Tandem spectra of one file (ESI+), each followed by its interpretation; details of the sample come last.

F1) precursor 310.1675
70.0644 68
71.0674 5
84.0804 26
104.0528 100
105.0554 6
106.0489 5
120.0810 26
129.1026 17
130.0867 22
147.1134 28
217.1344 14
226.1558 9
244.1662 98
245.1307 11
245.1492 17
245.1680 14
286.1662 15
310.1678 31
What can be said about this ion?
By mass alone: 130.0867 C6H12NO2+, 129.1026 C6H13N2O+, 84.0804 C5H10N+. Often a marker: 84.0804 (lysine or pipecolate immonium); isomers are possible. Retention 217 s.

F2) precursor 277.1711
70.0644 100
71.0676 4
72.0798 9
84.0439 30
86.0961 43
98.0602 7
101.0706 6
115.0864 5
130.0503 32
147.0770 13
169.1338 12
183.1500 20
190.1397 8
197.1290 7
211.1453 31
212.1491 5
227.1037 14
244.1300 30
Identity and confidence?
By mass alone: 169.1338 C9H17N2O+, 115.0864 C5H11N2O+, 98.0602 C5H8NO+, 86.0961 C5H12N+. Often a marker: 86.0961 (leucine or isoleucine immonium); isomers are possible. Retention 217 s.

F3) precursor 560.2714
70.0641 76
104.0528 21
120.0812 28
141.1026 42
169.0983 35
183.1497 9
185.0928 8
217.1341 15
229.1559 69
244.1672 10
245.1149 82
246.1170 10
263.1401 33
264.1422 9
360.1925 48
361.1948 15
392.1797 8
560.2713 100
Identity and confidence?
The ion is C27H38N5O8+. Retention 218 s.
Peaks:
  560.2713: C27H38N5O8+ (precursor)
  392.1797: C14H26N5O8+
  360.1925: C19H26N3O4+
  263.1401: C14H19N2O3+
  229.1559: C11H21N2O3+
  217.1341: C13H17N2O+
  185.0928: C8H13N2O3+
  169.0983: C8H13N2O2+
  141.1026: C7H13N2O+

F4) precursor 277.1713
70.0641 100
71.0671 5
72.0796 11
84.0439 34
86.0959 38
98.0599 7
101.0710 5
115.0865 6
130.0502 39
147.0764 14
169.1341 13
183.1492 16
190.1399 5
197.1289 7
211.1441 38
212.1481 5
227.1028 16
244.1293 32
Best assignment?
By mass alone: 169.1341 C9H17N2O+, 86.0959 C5H12N+. Often a marker: 86.0959 (leucine or isoleucine immonium); isomers are possible. Retention 218 s.

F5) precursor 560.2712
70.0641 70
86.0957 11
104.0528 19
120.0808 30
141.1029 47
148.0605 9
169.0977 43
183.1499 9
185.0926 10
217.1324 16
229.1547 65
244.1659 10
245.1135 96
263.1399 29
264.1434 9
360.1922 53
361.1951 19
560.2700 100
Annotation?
[M+H]+ of C27H37N5O8; probably CC(N)C(=O)N1CCCC1C(=O)NC(Cc1ccccc1)C(=O)N1CCCC1C(=O)NC(CCC(=O)O)C(=O)O or a near isomer. Retention 218 s.
Peaks:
  560.2700: C27H38N5O8+ (precursor)
  360.1922: C19H26N3O4+
  263.1399: C14H19N2O3+
  245.1135: C10H17N2O5+
  244.1659: C11H22N3O3+
  229.1547: C11H21N2O3+
  217.1324: C11H15N5+•
  185.0926: C8H13N2O3+
  169.0977: C8H13N2O2+
  148.0605: C5H10NO4+
  141.1029: C7H13N2O+
  86.0957: C5H12N+
Possible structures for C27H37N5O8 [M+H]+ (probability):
  CC(N)C(=O)N1CCCC1C(=O)NC(Cc1ccccc1)C(=O)N1CCCC1C(=O)NC(CCC(=O)O)C(=O)O 0.73
  other 0.27

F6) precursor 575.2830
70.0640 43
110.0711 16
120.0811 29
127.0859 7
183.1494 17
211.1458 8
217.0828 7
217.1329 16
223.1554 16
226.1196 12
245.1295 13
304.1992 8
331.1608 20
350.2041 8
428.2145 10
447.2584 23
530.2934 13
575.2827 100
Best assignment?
Likely formula C27H38N6O8 ([M+H]+, ion C27H39N6O8+). Retention 219 s.
Peaks:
  575.2827: C27H39N6O8+ (precursor)
  428.2145: C18H30N5O7+
  350.2041: C13H28N5O6+
  331.1608: C13H23N4O6+
  304.1992: C12H26N5O4+
  245.1295: C14H17N2O2+
  226.1196: C10H16N3O3+
  217.1329: C11H15N5+•
  110.0711: C5H8N3+
Possible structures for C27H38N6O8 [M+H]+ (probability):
  NC(=O)CCC(NC(=O)C1CCCN1C(=O)C1CCCN1C(=O)C(N)Cc1ccccc1)C(=O)NC(CO)C(=O)O 0.48
  other 0.52

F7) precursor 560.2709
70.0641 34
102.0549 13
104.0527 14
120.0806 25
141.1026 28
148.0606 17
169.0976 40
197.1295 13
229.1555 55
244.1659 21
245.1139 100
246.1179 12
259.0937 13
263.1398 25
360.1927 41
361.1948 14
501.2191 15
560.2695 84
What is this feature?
Tentatively CC(N)C(=O)N1CCCC1C(=O)NC(Cc1ccccc1)C(=O)N1CCCC1C(=O)NC(CCC(=O)O)C(=O)O or a related isomer (C27H37N5O8, [M+H]+). This scan alone may not settle the call. Retention 220 s.
Peaks:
  560.2695: C27H38N5O8+ (precursor)
  360.1927: C19H26N3O4+
  263.1398: C14H19N2O3+
  259.0937: C10H15N2O6+
  245.1139: C10H17N2O5+
  244.1659: C11H22N3O3+
  229.1555: C11H21N2O3+
  197.1295: C10H17N2O2+
  169.0976: C8H13N2O2+
  148.0606: C5H10NO4+
  141.1026: C7H13N2O+
  102.0549: C4H8NO2+
Possible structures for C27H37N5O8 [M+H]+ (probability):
  CC(N)C(=O)N1CCCC1C(=O)NC(Cc1ccccc1)C(=O)N1CCCC1C(=O)NC(CCC(=O)O)C(=O)O 0.69
  other 0.31

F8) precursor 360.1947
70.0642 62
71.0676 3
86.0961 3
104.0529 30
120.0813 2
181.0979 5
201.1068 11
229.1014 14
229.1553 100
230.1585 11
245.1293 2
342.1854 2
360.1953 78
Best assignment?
Likely formula C16H29N3O4S ([M+H]+, ion C16H30N3O4S+). Retention 221 s.
Peaks:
  360.1953: C16H30N3O4S+ (precursor)
  229.1553: C11H21N2O3+
  229.1014: C10H17N2O2S+
  201.1068: C9H17N2OS+
  181.0979: C9H13N2O2+
  104.0529: C4H10NS+
Possible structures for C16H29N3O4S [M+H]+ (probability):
  Met-Pro-Leu, CSCCC(N)C(=O)N1CCCC1C(=O)NC(CC(C)C)C(=O)O 0.20
  Met-Pro-Ile, CCC(C)C(NC(=O)C1CCCN1C(=O)C(N)CCSC)C(=O)O 0.17
  other 0.63

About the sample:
Source: Burkholderia
Instrument: impact
Preparation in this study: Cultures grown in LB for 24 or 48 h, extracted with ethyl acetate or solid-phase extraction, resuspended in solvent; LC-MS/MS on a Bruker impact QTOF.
This injection: extract: solid-phase extraction; strain: Burkholderia thailandensis E264; medium: LB; time: 24 h
Title: Burkholderia trimethoprim LB
Keywords: Burkholderia, Trimethoprim
